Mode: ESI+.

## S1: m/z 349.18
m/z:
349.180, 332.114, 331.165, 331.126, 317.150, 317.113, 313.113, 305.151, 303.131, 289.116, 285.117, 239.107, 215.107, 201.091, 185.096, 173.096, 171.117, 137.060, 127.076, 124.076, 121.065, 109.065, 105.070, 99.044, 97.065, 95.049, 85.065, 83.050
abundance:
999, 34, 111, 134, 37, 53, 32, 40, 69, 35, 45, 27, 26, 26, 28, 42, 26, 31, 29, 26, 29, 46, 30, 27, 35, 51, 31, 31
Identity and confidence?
Low-mass fragments fit 171.117 C13H15+, 137.060 C8H9O2+, 127.076 C7H11O2+, 124.076 C7H10NO+, 121.065 C8H9O+, 109.065 C7H9O+, 105.070 C8H9+, 99.044 C5H7O2+, 97.065 C6H9O+, 95.049 C6H7O+, 85.065 C5H9O+, 83.050 C5H7O+. Formula: undetermined. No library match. It comes off at 199 s.

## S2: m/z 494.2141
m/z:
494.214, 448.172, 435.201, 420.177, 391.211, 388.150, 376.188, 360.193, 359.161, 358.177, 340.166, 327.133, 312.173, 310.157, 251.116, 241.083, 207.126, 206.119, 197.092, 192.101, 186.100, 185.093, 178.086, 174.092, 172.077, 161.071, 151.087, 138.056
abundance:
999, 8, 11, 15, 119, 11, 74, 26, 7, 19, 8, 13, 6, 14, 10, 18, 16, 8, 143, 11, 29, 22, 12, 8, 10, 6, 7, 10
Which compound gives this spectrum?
Low-mass fragments fit 151.087 C8H11N2O+, 138.056 C7H8NO2+. Formula: undetermined. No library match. It comes off at 208 s.

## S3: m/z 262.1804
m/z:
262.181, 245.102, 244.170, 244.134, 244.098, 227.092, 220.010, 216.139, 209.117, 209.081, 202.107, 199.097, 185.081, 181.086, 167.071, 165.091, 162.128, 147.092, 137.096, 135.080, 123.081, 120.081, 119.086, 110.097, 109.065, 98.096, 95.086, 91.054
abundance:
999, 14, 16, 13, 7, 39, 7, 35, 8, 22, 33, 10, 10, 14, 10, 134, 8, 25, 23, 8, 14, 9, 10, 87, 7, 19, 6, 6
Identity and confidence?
Low-mass fragments fit 165.091 C10H13O2+, 162.128 C11H16N+, 137.096 C9H13O+, 135.080 C9H11O+, 123.081 C8H11O+, 120.081 C8H10N+, 119.086 C9H11+, 110.097 C7H12N+, 109.065 C7H9O+, 98.096 C6H12N+. Formula: undetermined. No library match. It comes off at 217 s.

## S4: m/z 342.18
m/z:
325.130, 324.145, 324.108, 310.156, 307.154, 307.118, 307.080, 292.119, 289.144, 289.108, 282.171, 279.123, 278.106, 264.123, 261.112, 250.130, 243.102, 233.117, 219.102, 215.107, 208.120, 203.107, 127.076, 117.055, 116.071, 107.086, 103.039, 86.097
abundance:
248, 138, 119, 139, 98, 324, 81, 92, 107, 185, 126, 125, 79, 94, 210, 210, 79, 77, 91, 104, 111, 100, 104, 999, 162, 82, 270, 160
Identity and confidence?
Low-mass fragments fit 127.076 C7H11O2+, 117.055 C5H9O3+, 116.071 C5H10NO2+, 107.086 C8H11+, 103.039 C4H7O3+, 86.097 C5H12N+. Possible markers: 86.097 (leucine or isoleucine immonium). Formula: undetermined. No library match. It comes off at 233 s.

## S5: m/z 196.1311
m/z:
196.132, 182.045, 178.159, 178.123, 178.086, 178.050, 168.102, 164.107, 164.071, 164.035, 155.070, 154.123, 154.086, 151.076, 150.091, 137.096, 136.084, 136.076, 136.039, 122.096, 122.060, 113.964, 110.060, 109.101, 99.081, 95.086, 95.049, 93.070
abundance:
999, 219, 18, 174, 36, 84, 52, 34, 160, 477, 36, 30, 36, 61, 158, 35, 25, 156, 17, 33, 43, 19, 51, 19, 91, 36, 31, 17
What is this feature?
Low-mass fragments fit 154.123 C9H16NO+, 154.086 C8H12NO2+, 136.076 C8H10NO+, 122.096 C8H12N+, 122.060 C7H8NO+, 99.081 C6H11O+. Possible markers: 136.076 (tyrosine immonium). Formula: undetermined. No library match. It comes off at 248 s.

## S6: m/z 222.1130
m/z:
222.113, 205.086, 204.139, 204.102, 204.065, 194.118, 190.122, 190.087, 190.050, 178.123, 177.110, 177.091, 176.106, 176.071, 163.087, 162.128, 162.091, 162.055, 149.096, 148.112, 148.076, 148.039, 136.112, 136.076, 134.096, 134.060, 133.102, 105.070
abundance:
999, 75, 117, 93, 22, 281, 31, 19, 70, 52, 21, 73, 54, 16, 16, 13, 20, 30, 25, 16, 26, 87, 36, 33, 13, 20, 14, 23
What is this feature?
Low-mass fragments fit 149.096 C10H13O+, 148.112 C10H14N+, 148.076 C9H10NO+, 136.112 C9H14N+, 136.076 C8H10NO+, 133.102 C10H13+, 105.070 C8H9+. Formula: undetermined. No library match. It comes off at 248 s.

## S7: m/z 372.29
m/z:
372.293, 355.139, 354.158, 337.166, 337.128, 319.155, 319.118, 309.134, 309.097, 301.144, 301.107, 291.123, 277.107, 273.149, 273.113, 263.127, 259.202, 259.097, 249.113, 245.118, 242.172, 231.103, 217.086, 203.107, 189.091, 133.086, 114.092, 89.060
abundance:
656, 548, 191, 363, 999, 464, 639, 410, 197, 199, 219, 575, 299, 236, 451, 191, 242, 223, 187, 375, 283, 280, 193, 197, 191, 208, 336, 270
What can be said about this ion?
Low-mass fragments fit 133.086 C6H13O3+, 114.092 C6H12NO+, 89.060 C4H9O2+. Possible markers: 133.086 (polyethylene glycol unit), 89.060 (polyethylene glycol unit). Formula: undetermined. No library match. It comes off at 256 s.

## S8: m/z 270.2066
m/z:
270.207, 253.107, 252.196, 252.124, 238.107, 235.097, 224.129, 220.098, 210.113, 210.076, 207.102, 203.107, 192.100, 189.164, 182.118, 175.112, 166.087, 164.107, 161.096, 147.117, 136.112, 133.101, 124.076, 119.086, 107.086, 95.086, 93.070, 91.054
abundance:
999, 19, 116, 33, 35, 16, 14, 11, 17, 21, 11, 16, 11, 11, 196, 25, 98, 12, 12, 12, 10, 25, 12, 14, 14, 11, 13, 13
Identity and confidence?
Low-mass fragments fit 136.112 C9H14N+, 124.076 C7H10NO+, 107.086 C8H11+, 95.086 C7H11+, 93.070 C7H9+. Formula: undetermined. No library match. It comes off at 258 s.

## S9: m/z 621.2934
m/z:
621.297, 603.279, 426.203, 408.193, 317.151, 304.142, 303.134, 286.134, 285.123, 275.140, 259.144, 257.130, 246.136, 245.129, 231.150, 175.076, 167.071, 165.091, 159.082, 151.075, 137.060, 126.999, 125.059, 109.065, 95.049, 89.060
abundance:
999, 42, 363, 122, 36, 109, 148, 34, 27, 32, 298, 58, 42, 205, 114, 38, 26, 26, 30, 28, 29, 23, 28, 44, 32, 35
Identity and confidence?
Low-mass fragments fit 167.071 C9H11O3+, 109.065 C7H9O+, 95.049 C6H7O+, 89.060 C4H9O2+. Formula: undetermined. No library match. It comes off at 278 s.

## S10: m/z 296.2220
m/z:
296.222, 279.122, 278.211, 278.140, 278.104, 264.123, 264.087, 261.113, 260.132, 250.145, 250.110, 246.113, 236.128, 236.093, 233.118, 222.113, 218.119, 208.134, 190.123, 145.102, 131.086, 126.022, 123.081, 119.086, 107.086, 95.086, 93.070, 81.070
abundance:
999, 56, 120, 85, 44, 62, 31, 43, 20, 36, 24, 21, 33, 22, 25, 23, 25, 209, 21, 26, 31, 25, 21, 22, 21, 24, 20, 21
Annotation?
Low-mass fragments fit 123.081 C8H11O+, 119.086 C9H11+, 107.086 C8H11+, 95.086 C7H11+, 93.070 C7H9+, 81.070 C6H9+. Formula: undetermined. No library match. It comes off at 292 s.

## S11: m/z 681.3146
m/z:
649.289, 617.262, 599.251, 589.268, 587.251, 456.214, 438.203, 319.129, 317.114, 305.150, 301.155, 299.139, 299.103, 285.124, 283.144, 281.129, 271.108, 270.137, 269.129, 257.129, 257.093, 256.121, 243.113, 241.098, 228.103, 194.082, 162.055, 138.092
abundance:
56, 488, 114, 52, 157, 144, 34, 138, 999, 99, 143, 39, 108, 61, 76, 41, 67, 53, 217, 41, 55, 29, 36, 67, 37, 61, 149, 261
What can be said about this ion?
Low-mass fragments fit 138.092 C8H12NO+. Formula: undetermined. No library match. It comes off at 293 s.

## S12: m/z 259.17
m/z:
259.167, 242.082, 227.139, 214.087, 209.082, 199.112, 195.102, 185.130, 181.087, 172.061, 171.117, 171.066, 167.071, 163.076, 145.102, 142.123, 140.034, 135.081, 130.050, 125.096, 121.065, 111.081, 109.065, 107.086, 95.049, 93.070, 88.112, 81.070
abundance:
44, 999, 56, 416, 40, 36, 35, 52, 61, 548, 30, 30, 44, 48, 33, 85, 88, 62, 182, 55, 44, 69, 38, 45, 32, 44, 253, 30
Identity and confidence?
Low-mass fragments fit 135.081 C9H11O+, 125.096 C8H13O+, 111.081 C7H11O+, 88.112 C5H14N+. Formula: undetermined. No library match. It comes off at 302 s.

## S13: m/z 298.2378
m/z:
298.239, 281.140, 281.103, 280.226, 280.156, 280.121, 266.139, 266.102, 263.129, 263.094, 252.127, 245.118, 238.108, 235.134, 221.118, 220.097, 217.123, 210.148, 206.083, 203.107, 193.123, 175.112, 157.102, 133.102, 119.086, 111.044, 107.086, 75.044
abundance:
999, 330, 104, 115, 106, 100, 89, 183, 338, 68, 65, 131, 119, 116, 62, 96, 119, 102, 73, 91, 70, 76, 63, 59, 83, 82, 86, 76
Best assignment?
Low-mass fragments fit 111.044 C6H7O2+, 107.086 C8H11+, 75.044 C3H7O2+. Formula: undetermined. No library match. It comes off at 303 s.

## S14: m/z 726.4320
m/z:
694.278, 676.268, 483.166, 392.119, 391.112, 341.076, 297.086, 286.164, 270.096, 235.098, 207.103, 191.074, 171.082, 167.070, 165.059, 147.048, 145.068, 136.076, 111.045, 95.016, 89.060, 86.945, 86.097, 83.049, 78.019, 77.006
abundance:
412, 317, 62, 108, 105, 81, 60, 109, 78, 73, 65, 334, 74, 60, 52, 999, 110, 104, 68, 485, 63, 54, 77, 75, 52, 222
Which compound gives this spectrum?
Low-mass fragments fit 136.076 C8H10NO+, 89.060 C4H9O2+, 83.049 C5H7O+. Formula: undetermined. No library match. It comes off at 314 s.

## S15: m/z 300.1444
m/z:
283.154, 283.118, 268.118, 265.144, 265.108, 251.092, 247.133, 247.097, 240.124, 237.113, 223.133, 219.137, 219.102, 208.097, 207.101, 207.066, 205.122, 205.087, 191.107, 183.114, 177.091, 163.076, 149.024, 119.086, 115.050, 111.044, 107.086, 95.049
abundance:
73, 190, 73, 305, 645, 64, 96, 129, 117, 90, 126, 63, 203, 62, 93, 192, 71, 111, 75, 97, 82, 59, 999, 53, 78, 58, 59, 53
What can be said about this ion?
Low-mass fragments fit 119.086 C9H11+, 115.050 C4H7N2O2+, 111.044 C6H7O2+, 107.086 C8H11+, 95.049 C6H7O+. Formula: undetermined. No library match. It comes off at 320 s.

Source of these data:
Source given for the study: environmental samples
Instrument: Q Exactive
Run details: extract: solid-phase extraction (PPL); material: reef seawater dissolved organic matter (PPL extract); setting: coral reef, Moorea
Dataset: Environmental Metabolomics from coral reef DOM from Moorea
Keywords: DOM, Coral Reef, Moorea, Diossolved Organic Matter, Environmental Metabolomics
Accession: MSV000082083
